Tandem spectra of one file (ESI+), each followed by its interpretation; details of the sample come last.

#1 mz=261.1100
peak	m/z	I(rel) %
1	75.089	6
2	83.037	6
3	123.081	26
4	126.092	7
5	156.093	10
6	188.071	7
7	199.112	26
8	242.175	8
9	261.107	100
Low-mass fragments fit 126.092 C7H12NO+, 123.081 C8H11O+. Retention 1.7 min.

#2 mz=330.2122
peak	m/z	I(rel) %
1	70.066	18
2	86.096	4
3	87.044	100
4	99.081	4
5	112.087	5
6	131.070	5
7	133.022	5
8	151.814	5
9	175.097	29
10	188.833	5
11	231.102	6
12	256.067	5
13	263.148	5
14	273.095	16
Low-mass fragments fit 87.044 C4H7O2+, 70.066 C4H8N+. Retention 2.1 min.

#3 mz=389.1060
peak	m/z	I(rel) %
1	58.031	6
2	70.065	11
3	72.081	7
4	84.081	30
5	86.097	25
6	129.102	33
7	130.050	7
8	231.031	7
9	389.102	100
Low-mass fragments fit 130.050 C5H8NO3+, 129.102 C6H13N2O+, 86.097 C5H12N+, 84.081 C5H10N+, 72.081 C4H10N+, 70.065 C4H8N+. Retention 0.6 min.

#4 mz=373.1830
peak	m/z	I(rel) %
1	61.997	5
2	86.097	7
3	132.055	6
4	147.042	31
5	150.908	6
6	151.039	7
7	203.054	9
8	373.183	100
Low-mass fragments fit 132.055 C7H6N3+, 86.097 C5H12N+. Retention 1.9 min.

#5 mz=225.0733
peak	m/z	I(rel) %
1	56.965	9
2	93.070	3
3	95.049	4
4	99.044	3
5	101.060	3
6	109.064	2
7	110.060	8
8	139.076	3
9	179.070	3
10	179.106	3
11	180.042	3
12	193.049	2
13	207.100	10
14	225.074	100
Low-mass fragments fit 139.076 C8H11O2+, 101.060 C5H9O2+, 99.044 C5H7O2+, 95.049 C6H7O+, 93.070 C7H9+. Retention 1.8 min.

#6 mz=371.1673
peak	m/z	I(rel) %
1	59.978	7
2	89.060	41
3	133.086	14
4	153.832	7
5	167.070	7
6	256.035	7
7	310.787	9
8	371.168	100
Best ion formula, uncertain: C16H28NaO8+. Retention 1.6 min.
Peak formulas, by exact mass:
89.060 C4H9O2+
133.086 C6H13O3+
167.070 C9H11O3+
371.168 C16H28NaO8+ precursor

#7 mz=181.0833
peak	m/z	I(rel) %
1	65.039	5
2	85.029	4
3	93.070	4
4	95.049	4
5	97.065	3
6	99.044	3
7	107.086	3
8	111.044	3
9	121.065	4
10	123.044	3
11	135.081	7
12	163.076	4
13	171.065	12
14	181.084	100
C8H14NaO3+; most likely C8H14O3 as [M+Na]+. No structure assigned. This ion alone may not settle the call. Retention 1.1 min.
Peak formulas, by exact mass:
65.039 C5H5+
85.029 C4H5O2+ (loss of C4H9NaO)
93.070 C7H9+ (loss of CH5NaO3)
95.049 C6H7O+ (loss of C2H7NaO2)
97.065 C6H9O+ (loss of C2H5NaO2)
99.044 C5H7O2+ (loss of C3H7NaO)
107.086 C8H11+ (loss of H3NaO3)
111.044 C6H7O2+ (loss of C2H7NaO)
121.065 C8H9O+ (loss of H5NaO2)
181.084 C8H14NaO3+ precursor

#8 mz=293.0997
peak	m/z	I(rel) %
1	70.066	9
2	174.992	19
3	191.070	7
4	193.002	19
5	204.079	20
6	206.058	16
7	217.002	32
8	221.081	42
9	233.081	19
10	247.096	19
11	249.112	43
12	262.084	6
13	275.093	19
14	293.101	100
Low-mass fragments fit 70.066 C4H8N+. Retention 2.1 min.

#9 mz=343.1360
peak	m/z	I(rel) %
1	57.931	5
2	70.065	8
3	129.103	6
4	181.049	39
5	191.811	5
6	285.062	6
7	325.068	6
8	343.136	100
Low-mass fragments fit 129.103 C6H13N2O+, 70.065 C4H8N+. Retention 0.7 min.

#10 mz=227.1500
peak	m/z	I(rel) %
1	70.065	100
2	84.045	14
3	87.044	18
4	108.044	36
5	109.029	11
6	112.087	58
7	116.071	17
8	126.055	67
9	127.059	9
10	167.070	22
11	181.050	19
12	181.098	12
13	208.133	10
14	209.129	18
Best ion formula, uncertain: C10H19N4O2+. Retention 0.5 min.
Peak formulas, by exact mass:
70.065 C4H8N+
84.045 C4H6NO+
87.044 C4H7O2+
108.044 C6H6NO+
109.029 C6H5O2+
112.087 C5H10N3+
116.071 C5H10NO2+
126.055 C6H8NO2+
181.098 C9H13N2O2+ (loss of CH6N2)

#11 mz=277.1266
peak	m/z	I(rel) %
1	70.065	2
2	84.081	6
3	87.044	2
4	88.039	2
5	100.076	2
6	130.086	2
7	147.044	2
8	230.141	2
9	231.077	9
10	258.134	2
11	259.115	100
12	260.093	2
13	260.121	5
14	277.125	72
Best ion formula, uncertain: C10H22NaO7+. This scan alone may not settle the call. Retention 0.6 min.
Peak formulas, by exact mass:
259.115 C10H20NaO6+ (loss of H2O)
277.125 C10H22NaO7+ precursor

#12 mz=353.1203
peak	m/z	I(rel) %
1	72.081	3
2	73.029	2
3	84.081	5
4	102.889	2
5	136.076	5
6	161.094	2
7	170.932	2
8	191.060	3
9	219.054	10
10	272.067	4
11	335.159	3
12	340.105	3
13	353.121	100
Low-mass fragments fit 136.076 C8H10NO+, 84.081 C5H10N+, 73.029 C3H5O2+, 72.081 C4H10N+. Retention 0.7 min.

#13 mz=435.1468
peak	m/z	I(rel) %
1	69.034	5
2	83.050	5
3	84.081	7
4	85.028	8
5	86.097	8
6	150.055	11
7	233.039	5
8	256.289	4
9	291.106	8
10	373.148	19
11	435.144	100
Low-mass fragments fit 86.097 C5H12N+, 85.028 C4H5O2+, 84.081 C5H10N+, 83.050 C5H7O+, 69.034 C4H5O+. Retention 0.5 min.

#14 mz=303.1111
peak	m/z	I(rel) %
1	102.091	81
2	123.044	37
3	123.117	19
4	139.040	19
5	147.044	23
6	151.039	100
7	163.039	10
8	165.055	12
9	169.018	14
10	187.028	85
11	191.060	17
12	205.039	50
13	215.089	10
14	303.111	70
Low-mass fragments fit 139.040 C7H7O3+, 123.117 C9H15+, 123.044 C7H7O2+, 102.091 C5H12NO+. Retention 0.6 min.

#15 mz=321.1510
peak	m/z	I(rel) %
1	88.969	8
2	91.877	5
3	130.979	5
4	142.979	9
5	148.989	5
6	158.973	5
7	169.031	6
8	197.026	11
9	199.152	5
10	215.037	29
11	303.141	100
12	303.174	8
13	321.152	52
Best ion formula, uncertain: C12H26NaO8+. This scan alone may not settle the call. Retention 0.9 min.
Peak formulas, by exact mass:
303.141 C12H24NaO7+ (loss of H2O)
321.152 C12H26NaO8+ precursor

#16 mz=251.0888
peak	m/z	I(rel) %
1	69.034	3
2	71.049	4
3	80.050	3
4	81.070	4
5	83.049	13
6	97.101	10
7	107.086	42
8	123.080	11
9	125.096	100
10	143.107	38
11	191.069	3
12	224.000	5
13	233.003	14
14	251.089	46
Best ion formula, uncertain: C11H16NaO5+. This ion alone may not settle the call. Retention 0.8 min.
Peak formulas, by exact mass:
83.049 C5H7O+
97.101 C7H13+
107.086 C8H11+
123.080 C8H11O+
125.096 C8H13O+
143.107 C8H15O2+
251.089 C11H16NaO5+ precursor

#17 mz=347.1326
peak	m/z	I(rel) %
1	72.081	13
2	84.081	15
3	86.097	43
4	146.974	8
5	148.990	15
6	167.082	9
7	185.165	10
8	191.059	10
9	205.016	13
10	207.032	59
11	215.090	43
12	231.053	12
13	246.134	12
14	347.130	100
Low-mass fragments fit 167.082 C8H11N2O2+, 86.097 C5H12N+, 84.081 C5H10N+, 72.081 C4H10N+. Retention 0.6 min.

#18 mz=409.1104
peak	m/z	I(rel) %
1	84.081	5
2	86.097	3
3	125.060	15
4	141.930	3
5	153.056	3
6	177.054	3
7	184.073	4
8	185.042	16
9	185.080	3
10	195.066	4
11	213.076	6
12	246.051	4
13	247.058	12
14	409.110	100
Precursor loses C6H10O5 to 247.058. Low-mass fragments fit 125.060 C7H9O2+, 86.097 C5H12N+, 84.081 C5H10N+. Retention 2.1 min.

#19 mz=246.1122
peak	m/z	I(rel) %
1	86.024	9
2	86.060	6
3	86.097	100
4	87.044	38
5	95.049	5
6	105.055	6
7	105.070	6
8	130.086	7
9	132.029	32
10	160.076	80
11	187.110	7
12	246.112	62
The ion is C14H16NO3+. Retention 1.8 min.

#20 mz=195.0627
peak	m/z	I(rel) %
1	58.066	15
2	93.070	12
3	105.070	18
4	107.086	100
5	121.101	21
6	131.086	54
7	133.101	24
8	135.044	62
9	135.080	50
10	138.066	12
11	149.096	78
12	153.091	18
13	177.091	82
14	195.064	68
Best ion formula, uncertain: C8H12NaO4+. Retention 1.2 min.

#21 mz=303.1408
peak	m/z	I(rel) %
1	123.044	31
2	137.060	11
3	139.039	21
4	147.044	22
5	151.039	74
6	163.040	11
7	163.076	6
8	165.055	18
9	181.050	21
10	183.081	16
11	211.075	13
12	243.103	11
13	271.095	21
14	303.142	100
Likely calcium adduct ion: CaC12H27N2O2S+. Retention 2.0 min.

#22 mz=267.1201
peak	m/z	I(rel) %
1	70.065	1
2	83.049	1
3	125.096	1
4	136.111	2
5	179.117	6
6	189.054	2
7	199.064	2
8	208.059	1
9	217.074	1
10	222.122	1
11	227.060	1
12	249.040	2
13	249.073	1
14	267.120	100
Low-mass fragments fit 125.096 C8H13O+, 83.049 C5H7O+, 70.065 C4H8N+. Retention 0.9 min.

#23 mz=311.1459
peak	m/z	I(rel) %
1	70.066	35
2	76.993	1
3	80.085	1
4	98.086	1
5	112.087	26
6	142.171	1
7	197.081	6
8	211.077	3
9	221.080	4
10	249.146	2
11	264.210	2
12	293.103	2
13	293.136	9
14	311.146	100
Precursor loses H2O to 293.136. Ranked ion formulas (unconfirmed): C12H19N6O4+ 0.84. The first would be C12H18N6O4 as [M+H]+. If C12H19N6O4+: main product ions: 293.136 C12H17N6O3+, 249.146 C11H17N6O+, 112.087 C5H10N3+, 70.066 C4H8N+. Retention 2.0 min.

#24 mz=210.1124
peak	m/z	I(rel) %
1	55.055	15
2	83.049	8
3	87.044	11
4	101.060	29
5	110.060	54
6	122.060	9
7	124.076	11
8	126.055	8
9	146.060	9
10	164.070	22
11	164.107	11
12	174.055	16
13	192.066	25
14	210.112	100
C11H16NO3+; most likely C11H15NO3 as [M+H]+. No structure assigned. Retention 0.5 min.
Peak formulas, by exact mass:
55.055 C4H7+
83.049 C5H7O+
87.044 C4H7O2+
101.060 C5H9O2+
110.060 C6H8NO+
122.060 C7H8NO+ (loss of C4H8O2)
124.076 C7H10NO+ (loss of C4H6O2)
126.055 C6H8NO2+ (loss of C5H8O)
146.060 C9H8NO+ (loss of C2H8O2)
164.070 C9H10NO2+ (loss of C2H6O)
164.107 C10H14NO+ (loss of CH2O2)
210.112 C11H16NO3+ precursor

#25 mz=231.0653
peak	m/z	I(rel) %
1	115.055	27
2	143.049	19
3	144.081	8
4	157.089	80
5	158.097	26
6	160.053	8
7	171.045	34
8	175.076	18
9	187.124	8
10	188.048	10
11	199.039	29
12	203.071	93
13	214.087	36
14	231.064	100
Precursor loses CO to 203.071, CH4O to 199.039, C2H4O2 to 171.045. Low-mass fragments fit 115.055 C9H7+. Retention 2.1 min.

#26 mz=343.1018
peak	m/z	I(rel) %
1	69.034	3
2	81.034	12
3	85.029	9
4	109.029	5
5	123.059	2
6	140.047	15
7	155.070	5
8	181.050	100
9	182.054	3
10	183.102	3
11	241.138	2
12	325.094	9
[M+H-H2O]+ of C15H20O10; a weak lead is COc1cc(C(=O)OCC2OC(O)C(O)C(O)C2O)cc(OC)c1O or something close to it. Retention 1.5 min.
Peak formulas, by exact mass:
81.034 C5H5O+
85.029 C4H5O2+
109.029 C6H5O2+
140.047 C7H8O3+•
155.070 C8H11O3+
181.050 C9H9O4+
Ranked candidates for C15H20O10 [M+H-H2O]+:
COc1cc(C(=O)OCC2OC(O)C(O)C(O)C2O)cc(OC)c1O, p=0.35
Benzoic acid + 1O, 2MeO, O-Hex, COc1cc(C(=O)OC2OC(CO)C(O)C(O)C2O)cc(OC)c1O, p=0.05
none of these, p=0.60

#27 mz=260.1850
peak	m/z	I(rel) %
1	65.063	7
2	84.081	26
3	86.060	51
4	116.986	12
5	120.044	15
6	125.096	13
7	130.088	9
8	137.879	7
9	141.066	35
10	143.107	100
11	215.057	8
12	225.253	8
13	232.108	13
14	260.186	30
Best ion formula, uncertain: C13H26NO4+. Retention 1.4 min.
Peak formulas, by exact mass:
84.081 C5H10N+
86.060 C4H8NO+
120.044 C7H6NO+
125.096 C8H13O+
143.107 C8H15O2+
260.186 C13H26NO4+ precursor

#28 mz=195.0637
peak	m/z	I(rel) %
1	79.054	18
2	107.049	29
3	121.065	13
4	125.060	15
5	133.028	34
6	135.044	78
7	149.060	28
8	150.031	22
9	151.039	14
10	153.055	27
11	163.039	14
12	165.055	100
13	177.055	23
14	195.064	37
Low-mass fragments fit 153.055 C8H9O3+, 125.060 C7H9O2+, 121.065 C8H9O+, 107.049 C7H7O+, 79.054 C6H7+. Retention 0.7 min.

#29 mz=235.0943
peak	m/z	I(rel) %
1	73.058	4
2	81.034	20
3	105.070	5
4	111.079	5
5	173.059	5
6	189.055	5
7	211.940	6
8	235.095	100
Low-mass fragments fit 105.070 C8H9+, 81.034 C5H5O+. Retention 1.2 min.

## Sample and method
Organism or sample type: Homo sapiens
Instrument: Q Exactive
Sample: method: C18 RP-UHPLC Q Exactive positive; material: feces; swab type: S2; extract: 50% methanol
Dataset: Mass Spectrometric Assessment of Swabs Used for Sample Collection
